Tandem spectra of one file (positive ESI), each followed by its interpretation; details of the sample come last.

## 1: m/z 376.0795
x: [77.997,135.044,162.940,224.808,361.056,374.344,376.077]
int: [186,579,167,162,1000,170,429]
ion: ["C4NO+","C8H7O2+",null,null,"C18H12NNaO6+•",null,"precursor"]
Interpretation: Tentative composition C19H15NNaO6+.
Chance of each structure for C19H15NO6 [M+Na]+: Rugosinone, COc1ccc(C(=O)c2nccc3cc4c(cc23)OCO4)c(O)c1OC (16%); something else (84%)

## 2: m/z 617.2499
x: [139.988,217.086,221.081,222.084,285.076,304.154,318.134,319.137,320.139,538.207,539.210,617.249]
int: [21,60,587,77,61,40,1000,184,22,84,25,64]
ion: [null,"C13H13O3+","C12H13O4+",null,"C16H13O5+",null,"C17H20NO5+",null,null,"C29H32NO9+ (C5H5N lost)",null,"precursor"]
Interpretation: Tentative composition C34H37N2O9+. Another ion of the same compound would help confirm this.

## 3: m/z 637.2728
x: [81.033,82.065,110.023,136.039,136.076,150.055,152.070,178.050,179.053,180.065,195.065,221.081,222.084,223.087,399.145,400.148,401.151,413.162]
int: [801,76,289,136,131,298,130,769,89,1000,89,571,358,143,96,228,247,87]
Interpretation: By mass alone: 152.070 C8H10NO2+, 136.076 C8H10NO+, 110.023 C5H4NO2+, 82.065 C5H8N+, 81.033 C5H5O+.

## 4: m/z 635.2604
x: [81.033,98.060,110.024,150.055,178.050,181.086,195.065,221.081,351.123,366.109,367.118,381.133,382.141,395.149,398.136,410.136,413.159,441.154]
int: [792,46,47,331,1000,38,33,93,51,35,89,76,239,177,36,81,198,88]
ion: ["C5H5O+","C5H8NO+","C5H4NO2+","C8H8NO2+","C9H8NO3+",null,null,"C12H13O4+","C21H19O5+",null,"C21H19O6+","C22H21O6+","C22H22O6+•","C23H23O6+",null,null,"C23H25O7+","C24H25O8+ (C10H14N2O2 lost)"]
Interpretation: Tentative composition C34H39N2O10+.
Chance of each structure for C34H38N2O10 [M+H]+: Piplartine-dimer A, COc1cc(C2C(C(=O)N3CCC=CC3=O)C(c3cc(OC)c(OC)c(OC)c3)C2C(=O)N2CCC=CC2=O)cc(OC)c1OC (28%); COc1cc(C2C(C(=O)N3CCC=CC3=O)C(C(=O)N3CCC=CC3=O)C2c2cc(OC)c(OC)c(OC)c2)cc(OC)c1OC (7%); something else (65%)

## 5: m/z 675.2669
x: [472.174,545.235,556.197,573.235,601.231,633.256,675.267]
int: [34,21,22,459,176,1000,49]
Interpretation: Tentative formulas, best first: C35H39N4O10+ (score 0.19, explains 100%). Precursor loses C2H2O to 633.256.

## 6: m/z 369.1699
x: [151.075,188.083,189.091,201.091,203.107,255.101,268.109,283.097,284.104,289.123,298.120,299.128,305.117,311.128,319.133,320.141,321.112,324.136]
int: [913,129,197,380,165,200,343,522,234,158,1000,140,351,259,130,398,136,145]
ion: ["C9H11O2+","C12H12O2+•","C12H13O2+ (C10H12O3 lost)","C13H13O2+ (C9H12O3 lost)","C13H15O2+ (C9H10O3 lost)","C16H15O3+ (C6H10O2 lost)","C17H16O3+•","C17H15O4+ (C5H10O lost)","C17H16O4+•","C20H17O2+ (C2H8O3 lost)","C18H18O4+•","C18H19O4+ (C4H6O lost)","C20H17O3+ (C2H8O2 lost)","C19H19O4+ (C3H6O lost)","C21H19O3+ (CH6O2 lost)","C21H20O3+•","C20H17O4+ (C2H8O lost)","C20H20O4+•"]
Interpretation: [M+H-H2O]+ of C22H26O6; best candidate, uncertain: eudesmin, COc1ccc(C2OCC3C(c4ccc(OC)c(OC)c4)OCC23)cc1OC.
Chance of each structure for C22H26O6 [M+H-H2O]+: eudesmin, COc1ccc(C2OCC3C(c4ccc(OC)c(OC)c4)OCC23)cc1OC (55%); something else (45%)

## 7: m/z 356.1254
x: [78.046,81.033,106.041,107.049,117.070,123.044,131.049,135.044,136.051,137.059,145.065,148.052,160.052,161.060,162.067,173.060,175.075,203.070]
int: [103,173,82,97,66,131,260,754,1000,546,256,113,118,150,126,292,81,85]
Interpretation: Tentative formulas, best first: C18H18N3O5+ (score 0.19, explains 100%); C16H23NO6P+ (score 0.12, explains 100%). By mass alone: 123.044 C7H7O2+, 117.070 C9H9+, 107.049 C7H7O+, 81.033 C5H5O+.

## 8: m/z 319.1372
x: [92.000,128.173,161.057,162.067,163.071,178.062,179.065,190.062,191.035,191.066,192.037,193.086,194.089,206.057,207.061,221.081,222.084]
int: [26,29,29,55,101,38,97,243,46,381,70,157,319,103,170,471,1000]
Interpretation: The ion is C17H20NO5+. What was isolated is the M+1 isotope of that ion.

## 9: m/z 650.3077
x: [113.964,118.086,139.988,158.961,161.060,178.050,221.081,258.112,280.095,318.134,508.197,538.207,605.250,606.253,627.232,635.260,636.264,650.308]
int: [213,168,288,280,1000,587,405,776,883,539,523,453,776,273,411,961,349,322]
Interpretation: By mass alone: 118.086 C5H12NO2+.

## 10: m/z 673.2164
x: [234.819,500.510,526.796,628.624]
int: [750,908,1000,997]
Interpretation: Tentative composition C34H38KN2O10+. Another ion of the same compound would help confirm this. Much of the strong signal is not assigned to this ion.

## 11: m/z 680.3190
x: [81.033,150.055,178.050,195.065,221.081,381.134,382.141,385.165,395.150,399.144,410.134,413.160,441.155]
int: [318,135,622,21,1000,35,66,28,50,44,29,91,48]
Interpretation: Tentative formulas, best first: C36H46N3O10+ (score 0.15, explains 93%). By mass alone: 81.033 C5H5O+.

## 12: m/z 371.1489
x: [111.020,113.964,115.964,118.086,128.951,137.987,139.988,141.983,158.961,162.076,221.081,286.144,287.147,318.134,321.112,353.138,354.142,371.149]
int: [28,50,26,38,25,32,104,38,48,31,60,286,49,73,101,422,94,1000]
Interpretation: Tentative composition C21H23O6+. Another ion of the same compound would help confirm this.

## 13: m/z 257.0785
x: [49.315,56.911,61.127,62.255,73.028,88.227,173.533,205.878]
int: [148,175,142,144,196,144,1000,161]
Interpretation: The ion is C13H14NaO4+. Another ion of the same compound would help confirm this. Much of the strong signal is not assigned to this ion.

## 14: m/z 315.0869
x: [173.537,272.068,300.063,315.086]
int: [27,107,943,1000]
ion: [null,"C15H12O5+•","C16H12O6+•","precursor"]
Interpretation: The ion is C17H15O6+.
Chance of each structure for C17H14O6 [M+H]+: Ermanin, COc1ccc(-c2oc3cc(O)cc(O)c3c(=O)c2OC)cc1 (9%); Pectolinarigenin, COc1ccc(-c2cc(=O)c3c(O)c(OC)c(O)cc3o2)cc1 (9%); COc1cc(-c2cc(=O)c3c(O)c(OC)ccc3o2)ccc1O (6%); Pilloin, COc1cc(O)c2c(=O)cc(-c3ccc(OC)c(O)c3)oc2c1 (6%); something else (70%)

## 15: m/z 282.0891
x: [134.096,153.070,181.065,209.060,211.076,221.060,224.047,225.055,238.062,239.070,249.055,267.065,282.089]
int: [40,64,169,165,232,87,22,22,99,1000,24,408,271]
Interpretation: Tentative formulas, best first: C14H17ClNO3+ (score 0.11, explains 89%). By mass alone: 153.070 C12H9+.

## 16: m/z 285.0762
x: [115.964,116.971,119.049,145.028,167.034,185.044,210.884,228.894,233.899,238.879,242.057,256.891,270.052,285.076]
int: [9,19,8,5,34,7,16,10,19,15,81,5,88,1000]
ion: [null,null,"C8H7O+ (C8H6O4 lost)","C9H5O2+ (C7H8O3 lost)","C8H7O4+ (C8H6O lost)","C8H9O5+ (C8H4 lost)",null,null,null,null,"C14H10O4+•",null,"C15H10O5+•","precursor"]
Interpretation: Tentatively Acacetin, COc1ccc(-c2cc(=O)c3c(O)cc(O)cc3o2)cc1 or a related isomer (C16H12O5, [M+H]+).
Chance of each structure for C16H12O5 [M+H]+: Acacetin, COc1ccc(-c2cc(=O)c3c(O)cc(O)cc3o2)cc1 (20%); Genkwanin, COc1cc(O)c2c(=O)cc(-c3ccc(O)cc3)oc2c1 (8%); something else (72%)

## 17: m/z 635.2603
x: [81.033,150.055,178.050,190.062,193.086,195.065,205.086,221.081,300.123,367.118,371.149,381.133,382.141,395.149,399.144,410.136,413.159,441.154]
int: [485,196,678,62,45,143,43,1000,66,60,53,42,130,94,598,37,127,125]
ion: ["C5H5O+","C8H8NO2+","C9H8NO3+",null,"C11H13O3+","C10H11O4+","C12H13O3+","C12H13O4+","C17H18NO4+","C21H19O6+","C21H23O6+","C22H21O6+","C22H22O6+•","C23H23O6+","C22H23O7+",null,"C23H25O7+","C24H25O8+ (C10H14N2O2 lost)"]
Interpretation: Tentative composition C34H39N2O10+.
Chance of each structure for C34H38N2O10 [M+H]+: Piplartine-dimer A, COc1cc(C2C(C(=O)N3CCC=CC3=O)C(c3cc(OC)c(OC)c(OC)c3)C2C(=O)N2CCC=CC2=O)cc(OC)c1OC (14%); something else (86%)

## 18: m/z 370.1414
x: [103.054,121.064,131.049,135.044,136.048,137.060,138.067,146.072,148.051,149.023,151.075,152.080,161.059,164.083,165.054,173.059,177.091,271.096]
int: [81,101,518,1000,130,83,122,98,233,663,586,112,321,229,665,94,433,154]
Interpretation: Likely calcium adduct ion: CaC15H26N2O6+.

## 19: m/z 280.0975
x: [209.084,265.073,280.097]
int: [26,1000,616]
ion: [null,"C16H11NO3+•","precursor"]
Interpretation: C17H14NO3+; most likely C17H13NO3 as [M+H]+. No structure assigned.

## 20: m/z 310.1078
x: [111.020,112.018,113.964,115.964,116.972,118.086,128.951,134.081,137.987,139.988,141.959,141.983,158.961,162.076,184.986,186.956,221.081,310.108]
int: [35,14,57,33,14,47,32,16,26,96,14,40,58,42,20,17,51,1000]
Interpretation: By mass alone: 162.076 C6H12NO4+, 134.081 C5H12NO3+, 118.086 C5H12NO2+.

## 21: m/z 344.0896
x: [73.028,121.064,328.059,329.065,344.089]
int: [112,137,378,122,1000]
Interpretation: Tentative composition C19H15NNaO4+.

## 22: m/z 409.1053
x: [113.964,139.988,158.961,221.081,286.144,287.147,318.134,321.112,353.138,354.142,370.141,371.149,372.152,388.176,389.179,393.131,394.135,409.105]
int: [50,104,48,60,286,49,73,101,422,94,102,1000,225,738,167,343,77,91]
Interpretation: The ion is C21H22KO6+. Another ion of the same compound would help confirm this. Much of the strong signal is not assigned to this ion.

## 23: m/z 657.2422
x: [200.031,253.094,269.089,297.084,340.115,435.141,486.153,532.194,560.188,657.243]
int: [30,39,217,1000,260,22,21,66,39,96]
ion: [null,null,"C13H14N2NaO3+","C14H14N2NaO4+","C17H19NNaO5+",null,null,null,null,"precursor"]
Interpretation: Tentative composition C34H38N2NaO10+.
Chance of each structure for C34H38N2O10 [M+Na]+: Piplartine-dimer A, COc1cc(C2C(C(=O)N3CCC=CC3=O)C(c3cc(OC)c(OC)c(OC)c3)C2C(=O)N2CCC=CC2=O)cc(OC)c1OC (30%); COc1cc(C2C(C(=O)N3CCC=CC3=O)C(C(=O)N3CCC=CC3=O)C2c2cc(OC)c(OC)c(OC)c2)cc(OC)c1OC (20%); something else (50%)

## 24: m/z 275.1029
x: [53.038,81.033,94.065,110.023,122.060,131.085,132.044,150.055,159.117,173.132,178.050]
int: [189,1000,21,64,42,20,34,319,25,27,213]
ion: ["C4H5+","C5H5O+ (C9H10N2O3 lost)",null,"C5H4NO2+ (C9H11NO2 lost)","C7H8NO+ (C7H7NO3 lost)",null,null,"C8H8NO2+ (C6H7NO2 lost)",null,null,"C9H8NO3+ (C5H7NO lost)"]
Interpretation: C14H15N2O4+; most likely C14H14N2O4 as [M+H]+. No structure assigned.

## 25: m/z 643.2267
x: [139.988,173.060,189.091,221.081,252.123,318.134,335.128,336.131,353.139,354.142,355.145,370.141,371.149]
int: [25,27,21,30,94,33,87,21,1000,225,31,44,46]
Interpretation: Tentative formulas, best first: C33H36N2NaO10+ (score 0.50, explains 91%).
